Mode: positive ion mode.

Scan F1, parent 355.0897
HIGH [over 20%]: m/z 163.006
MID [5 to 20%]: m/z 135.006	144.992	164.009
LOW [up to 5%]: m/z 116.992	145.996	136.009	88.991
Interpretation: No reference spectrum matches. Formula candidates: C16H14F3N2O4+, score 0.08. Observed at 1.8 min.

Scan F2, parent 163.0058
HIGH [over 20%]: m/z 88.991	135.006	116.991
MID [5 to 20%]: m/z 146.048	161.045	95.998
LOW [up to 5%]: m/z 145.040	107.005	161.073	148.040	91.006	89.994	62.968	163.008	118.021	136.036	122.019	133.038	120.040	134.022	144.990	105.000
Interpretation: Likely metal adduct ion. Estimated probability 0.52. Observed at 1.8 min.

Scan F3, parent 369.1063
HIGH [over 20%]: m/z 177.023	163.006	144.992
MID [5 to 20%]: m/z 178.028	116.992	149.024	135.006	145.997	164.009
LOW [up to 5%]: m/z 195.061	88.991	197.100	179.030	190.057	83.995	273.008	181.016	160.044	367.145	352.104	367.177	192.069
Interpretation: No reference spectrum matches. Formula candidates: C17H16F3N2O4+, score 0.17. Observed at 1.9 min.

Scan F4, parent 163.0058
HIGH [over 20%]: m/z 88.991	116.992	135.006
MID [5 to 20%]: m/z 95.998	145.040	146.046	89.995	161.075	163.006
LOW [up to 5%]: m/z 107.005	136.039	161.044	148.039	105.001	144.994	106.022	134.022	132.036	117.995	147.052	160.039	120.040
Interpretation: Likely metal adduct ion. Estimated probability 0.52. Observed at 1.9 min.

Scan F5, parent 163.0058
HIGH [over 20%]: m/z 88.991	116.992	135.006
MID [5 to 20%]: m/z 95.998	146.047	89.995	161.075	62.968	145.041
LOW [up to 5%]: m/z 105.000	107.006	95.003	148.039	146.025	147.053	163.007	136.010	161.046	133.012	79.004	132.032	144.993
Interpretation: Likely metal adduct ion. Estimated probability 0.52. Observed at 1.9 min.

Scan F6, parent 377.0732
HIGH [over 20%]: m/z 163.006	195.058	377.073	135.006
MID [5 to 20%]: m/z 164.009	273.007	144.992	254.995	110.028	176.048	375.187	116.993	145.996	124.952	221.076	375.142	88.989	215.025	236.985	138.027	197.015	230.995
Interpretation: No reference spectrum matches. No confident formula. Observed at 2.0 min.

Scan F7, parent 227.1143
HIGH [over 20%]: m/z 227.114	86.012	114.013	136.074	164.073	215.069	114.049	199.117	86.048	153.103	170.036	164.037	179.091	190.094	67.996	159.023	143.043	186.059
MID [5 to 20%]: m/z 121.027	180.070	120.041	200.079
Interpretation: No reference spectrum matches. No confident formula. By mass alone: 153.103 C8H13N2O+. Observed at 2.1 min.

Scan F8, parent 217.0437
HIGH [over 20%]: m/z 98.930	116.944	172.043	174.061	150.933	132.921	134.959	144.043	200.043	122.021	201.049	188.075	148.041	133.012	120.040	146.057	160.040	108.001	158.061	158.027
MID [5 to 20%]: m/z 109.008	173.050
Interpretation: Likely inorganic or metal-containing ion. A better scan would help confirm this. Estimated probability 0.78. Observed at 2.1 min.

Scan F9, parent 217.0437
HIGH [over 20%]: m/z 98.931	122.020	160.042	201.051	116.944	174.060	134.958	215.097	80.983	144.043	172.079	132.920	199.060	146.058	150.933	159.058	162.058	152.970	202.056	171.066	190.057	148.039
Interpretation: Likely inorganic or metal-containing ion. A better scan would help confirm this. Estimated probability 0.78. Observed at 2.2 min.

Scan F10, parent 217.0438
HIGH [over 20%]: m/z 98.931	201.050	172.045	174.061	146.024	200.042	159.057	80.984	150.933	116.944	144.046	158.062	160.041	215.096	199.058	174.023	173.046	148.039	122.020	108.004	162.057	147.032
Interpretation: Likely inorganic or metal-containing ion. A better scan would help confirm this. Estimated probability 0.78. Observed at 2.2 min.

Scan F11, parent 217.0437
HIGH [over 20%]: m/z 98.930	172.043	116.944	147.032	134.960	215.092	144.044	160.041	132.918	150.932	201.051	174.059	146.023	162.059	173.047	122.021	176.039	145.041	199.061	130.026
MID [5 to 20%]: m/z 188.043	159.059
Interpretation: Likely inorganic or metal-containing ion. A better scan would help confirm this. Estimated probability 0.78. Observed at 2.3 min.

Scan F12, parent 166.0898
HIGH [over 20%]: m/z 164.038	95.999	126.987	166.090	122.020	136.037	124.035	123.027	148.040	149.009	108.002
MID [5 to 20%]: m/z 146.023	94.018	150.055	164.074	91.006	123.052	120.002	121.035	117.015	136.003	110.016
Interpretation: Reads as calcium adduct ion (CaC8H16N+). Estimated probability 0.53. Observed at 2.4 min.

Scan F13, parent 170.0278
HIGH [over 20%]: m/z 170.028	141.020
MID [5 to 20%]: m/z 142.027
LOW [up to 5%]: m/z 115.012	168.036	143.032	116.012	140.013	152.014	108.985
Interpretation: Reads as calcium adduct ion (CaC9H8N+). Estimated probability 0.57. Observed at 2.6 min.

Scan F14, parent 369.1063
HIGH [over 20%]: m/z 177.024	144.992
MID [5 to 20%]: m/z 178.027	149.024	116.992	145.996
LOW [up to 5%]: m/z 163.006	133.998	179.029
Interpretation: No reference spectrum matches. Formula candidates: C17H16F3N2O4+, score 0.26. Observed at 2.6 min.

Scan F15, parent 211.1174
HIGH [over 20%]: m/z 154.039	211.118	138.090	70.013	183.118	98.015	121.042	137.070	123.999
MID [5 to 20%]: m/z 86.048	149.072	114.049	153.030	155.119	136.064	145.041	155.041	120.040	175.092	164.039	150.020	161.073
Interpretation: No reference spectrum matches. No confident formula. Observed at 2.6 min.

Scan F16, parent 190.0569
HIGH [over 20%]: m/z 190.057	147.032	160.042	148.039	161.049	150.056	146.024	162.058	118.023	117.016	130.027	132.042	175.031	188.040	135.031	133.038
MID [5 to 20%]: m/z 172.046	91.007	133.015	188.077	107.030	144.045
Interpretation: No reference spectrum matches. No confident formula. Precursor loses H2O to 172.046. Observed at 3.1 min.

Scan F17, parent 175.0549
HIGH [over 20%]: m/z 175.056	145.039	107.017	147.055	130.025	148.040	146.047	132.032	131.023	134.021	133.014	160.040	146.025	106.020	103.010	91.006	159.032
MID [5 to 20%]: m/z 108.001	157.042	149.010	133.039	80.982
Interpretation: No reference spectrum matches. No confident formula. Observed at 3.2 min.

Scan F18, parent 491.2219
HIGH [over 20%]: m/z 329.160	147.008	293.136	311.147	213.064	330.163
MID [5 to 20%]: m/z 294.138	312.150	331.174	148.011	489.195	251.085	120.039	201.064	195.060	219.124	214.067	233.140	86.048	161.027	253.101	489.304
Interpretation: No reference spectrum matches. Formula candidates: C25H35N2O6S+, score 0.09. Observed at 3.3 min.

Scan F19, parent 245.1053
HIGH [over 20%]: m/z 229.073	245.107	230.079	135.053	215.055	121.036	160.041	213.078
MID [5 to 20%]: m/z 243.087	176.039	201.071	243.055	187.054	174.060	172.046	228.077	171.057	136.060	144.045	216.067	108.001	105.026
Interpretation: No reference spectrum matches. No confident formula. Precursor loses NH3 to 228.077, CH4O to 213.078. Observed at 3.4 min.

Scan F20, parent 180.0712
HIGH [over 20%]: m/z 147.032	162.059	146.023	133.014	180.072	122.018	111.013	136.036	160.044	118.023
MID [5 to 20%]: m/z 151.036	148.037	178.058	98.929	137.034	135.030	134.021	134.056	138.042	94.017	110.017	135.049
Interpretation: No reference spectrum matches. No confident formula. Precursor loses CH3NO to 135.049. Observed at 3.5 min.

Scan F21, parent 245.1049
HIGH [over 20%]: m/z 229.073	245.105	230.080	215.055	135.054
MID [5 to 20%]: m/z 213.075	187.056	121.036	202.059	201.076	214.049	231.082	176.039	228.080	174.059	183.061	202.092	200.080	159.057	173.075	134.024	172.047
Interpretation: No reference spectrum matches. Formula candidates: C12H13N4O2+, score 0.79. Top candidate: [M+H]+ of C12H12N4O2. Assuming C12H13N4O2+: fragment formulas: 229.073 C11H9N4O2+, 215.055 C10H7N4O2+, 201.076 C10H9N4O+, 134.024 C7H4NO2+. Observed at 3.5 min.

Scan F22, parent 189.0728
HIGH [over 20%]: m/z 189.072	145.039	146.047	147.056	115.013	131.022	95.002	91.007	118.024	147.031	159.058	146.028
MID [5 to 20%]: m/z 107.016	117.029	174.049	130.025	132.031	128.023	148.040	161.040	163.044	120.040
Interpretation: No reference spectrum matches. No confident formula. Precursor loses C2H4 to 161.040. Observed at 3.7 min.

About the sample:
Organism: Pseudomonas fluorescens
Acquired on: impact HD
This injection: material: ground coffee culture extract; extract: 50% methanol in water; time: day 4
Title: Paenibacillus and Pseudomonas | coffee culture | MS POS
